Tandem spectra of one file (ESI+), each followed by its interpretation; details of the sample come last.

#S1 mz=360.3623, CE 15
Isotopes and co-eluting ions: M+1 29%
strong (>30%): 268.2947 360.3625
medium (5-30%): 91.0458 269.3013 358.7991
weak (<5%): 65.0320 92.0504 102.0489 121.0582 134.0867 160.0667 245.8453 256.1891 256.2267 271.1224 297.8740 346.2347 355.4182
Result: Tentative composition C25H46N+. This scan alone may not settle the call. Observed at 781 s.

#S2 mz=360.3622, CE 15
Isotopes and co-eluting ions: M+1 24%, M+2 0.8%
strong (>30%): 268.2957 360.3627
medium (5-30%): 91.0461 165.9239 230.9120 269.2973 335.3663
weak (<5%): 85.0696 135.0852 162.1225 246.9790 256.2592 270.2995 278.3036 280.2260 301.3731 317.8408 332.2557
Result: Tentatively Cetalkonium, CCCCCCCCCCCCCCCC[N+](C)(C)Cc1ccccc1 or a related isomer (C25H46N, [M]+). Observed at 840 s.

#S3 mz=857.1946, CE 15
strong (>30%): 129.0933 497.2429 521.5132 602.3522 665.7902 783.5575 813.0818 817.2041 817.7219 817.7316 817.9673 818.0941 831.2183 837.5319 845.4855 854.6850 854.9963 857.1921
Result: Reads as multiply charged ion. This ion alone may not settle the call. The spectrum may be mixed. Observed at 875 s.

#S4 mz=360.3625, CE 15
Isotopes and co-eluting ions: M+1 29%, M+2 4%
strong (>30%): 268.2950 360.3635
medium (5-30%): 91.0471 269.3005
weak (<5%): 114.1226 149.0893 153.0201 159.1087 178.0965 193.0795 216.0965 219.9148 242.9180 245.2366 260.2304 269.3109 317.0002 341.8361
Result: Tentative composition C25H46N+. This scan alone may not settle the call. Observed at 897 s.

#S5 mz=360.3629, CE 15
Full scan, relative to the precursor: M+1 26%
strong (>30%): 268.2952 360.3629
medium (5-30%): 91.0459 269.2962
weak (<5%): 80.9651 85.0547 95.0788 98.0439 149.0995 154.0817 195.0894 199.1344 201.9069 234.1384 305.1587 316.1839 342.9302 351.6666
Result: Tentative composition C25H46N+. This scan alone may not settle the call. Observed at 722 s.

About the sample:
Instrument: Waters SYNAPT G2-S
